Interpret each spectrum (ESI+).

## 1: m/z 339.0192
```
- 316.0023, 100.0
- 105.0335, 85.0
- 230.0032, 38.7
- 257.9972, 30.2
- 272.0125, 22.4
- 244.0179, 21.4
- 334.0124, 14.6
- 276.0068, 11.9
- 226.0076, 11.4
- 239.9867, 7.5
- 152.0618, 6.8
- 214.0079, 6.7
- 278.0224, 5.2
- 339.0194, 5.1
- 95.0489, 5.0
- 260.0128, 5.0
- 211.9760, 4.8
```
Reads as iron adduct ion (FeC16H13NO4+). Estimated probability 0.54. RT 8.5 min.

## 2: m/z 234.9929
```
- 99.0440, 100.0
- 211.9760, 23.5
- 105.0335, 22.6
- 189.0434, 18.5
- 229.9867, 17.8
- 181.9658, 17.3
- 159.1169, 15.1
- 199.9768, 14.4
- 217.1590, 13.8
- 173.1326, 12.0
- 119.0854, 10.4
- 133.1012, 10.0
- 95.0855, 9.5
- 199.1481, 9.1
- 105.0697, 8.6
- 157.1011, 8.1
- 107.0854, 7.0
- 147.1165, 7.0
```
Unknown. RT 8.5 min.

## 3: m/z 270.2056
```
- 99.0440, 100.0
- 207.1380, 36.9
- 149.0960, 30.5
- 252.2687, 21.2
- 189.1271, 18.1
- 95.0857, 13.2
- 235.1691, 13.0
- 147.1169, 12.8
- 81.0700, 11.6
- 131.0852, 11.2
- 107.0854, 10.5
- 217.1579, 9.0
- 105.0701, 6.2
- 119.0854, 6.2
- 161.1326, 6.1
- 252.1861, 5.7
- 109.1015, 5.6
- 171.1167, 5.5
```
Neutral losses: H2O + NH3 to 235.1691. Tentative formulas, best first: C15H28NO3+ (score 0.55, explains 77%). Assuming C15H28NO3+: fragments: 235.1691 C15H23O2+, 217.1579 C15H21O+, 207.1380 C13H19O2+, 189.1271 C13H17O+, 171.1167 C13H15+, 161.1326 C12H17+, 147.1169 C11H15+, 131.0852 C10H11+, 119.0854 C9H11+, 109.1015 C8H13+, 107.0854 C8H11+, 105.0701 C8H9+, 99.0440 C5H7O2+, 95.0857 C7H11+, 81.0700 C6H9+. RT 8.5 min.

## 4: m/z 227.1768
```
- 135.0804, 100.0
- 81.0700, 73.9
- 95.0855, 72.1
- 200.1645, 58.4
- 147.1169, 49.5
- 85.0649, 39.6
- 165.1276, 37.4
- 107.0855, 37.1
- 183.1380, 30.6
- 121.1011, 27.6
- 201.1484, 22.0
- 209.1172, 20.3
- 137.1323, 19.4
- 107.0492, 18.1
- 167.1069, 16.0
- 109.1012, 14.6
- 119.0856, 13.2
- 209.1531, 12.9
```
Best ion formula, uncertain: C12H23N2O2+. Estimated probability 0.82. RT 8.6 min.
Peaks: 81.0700: C6H9+; 85.0649: C5H9O+; 95.0855: C7H11+; 107.0492: C7H7O+; 107.0855: C8H11+; 109.1012: C8H13+; 119.0856: C9H11+; 121.1011: C9H13+; 135.0804: C9H11O+ (C3H12N2O lost); 137.1323: C10H17+ (C2H6N2O2 lost); 147.1169: C11H15+ (CH8N2O2 lost); 165.1276: C11H17O+ (CH6N2O lost); 167.1069: C10H15O2+ (C2H8N2 lost); 183.1380: C11H19O2+ (CH4N2 lost); 200.1645: C11H22NO2+ (HCN lost)

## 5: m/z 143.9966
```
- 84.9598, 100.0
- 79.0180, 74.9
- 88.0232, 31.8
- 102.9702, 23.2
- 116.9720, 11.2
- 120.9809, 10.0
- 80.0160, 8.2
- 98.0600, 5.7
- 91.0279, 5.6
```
Reads as calcium adduct ion (CaC3H6NO3+). Estimated probability 0.58. RT 8.6 min.

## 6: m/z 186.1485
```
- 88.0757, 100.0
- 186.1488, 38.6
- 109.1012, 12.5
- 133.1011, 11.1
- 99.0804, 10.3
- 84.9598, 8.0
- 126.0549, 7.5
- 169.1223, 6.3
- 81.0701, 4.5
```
Likely formula C10H19NO2 ([M+H]+, ion C10H20NO2+). Estimated probability 0.86. RT 8.6 min.
Peaks: 81.0701: C6H9+; 88.0757: C4H10NO+ (C6H10O lost); 99.0804: C6H11O+ (C4H9NO lost); 109.1012: C8H13+ (C2H7NO2 lost); 133.1011: C10H13+ (2 H2O + NH3 lost); 169.1223: C10H17O2+ (NH3 lost); 186.1488: C10H20NO2+ (precursor)

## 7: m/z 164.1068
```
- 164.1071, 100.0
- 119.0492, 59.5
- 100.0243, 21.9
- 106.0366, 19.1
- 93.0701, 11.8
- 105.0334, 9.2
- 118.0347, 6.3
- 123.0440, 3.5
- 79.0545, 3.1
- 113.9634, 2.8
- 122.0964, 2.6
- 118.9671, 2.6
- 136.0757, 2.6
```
Best ion formula, uncertain: C10H14NO+. The call may need more than this one scan. Estimated probability 0.79. RT 8.7 min.
Peaks: 79.0545: C6H7+ (C4H7NO lost); 93.0701: C7H9+ (C3H5NO lost); 105.0334: C7H5O+ (C3H9N lost); 119.0492: C8H7O+ (C2H7N lost); 122.0964: C8H12N+ (C2H2O lost); 136.0757: C8H10NO+ (C2H4 lost); 164.1071: C10H14NO+ (precursor)

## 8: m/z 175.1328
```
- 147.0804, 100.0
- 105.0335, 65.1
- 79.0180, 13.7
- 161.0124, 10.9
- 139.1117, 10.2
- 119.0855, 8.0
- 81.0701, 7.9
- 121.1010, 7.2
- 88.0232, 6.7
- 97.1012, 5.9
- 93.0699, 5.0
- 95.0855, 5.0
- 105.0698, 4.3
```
Best ion formula, uncertain: C9H19O3+. This ion alone may not settle the call. Much of the strong signal is not assigned to this ion. RT 8.7 min.
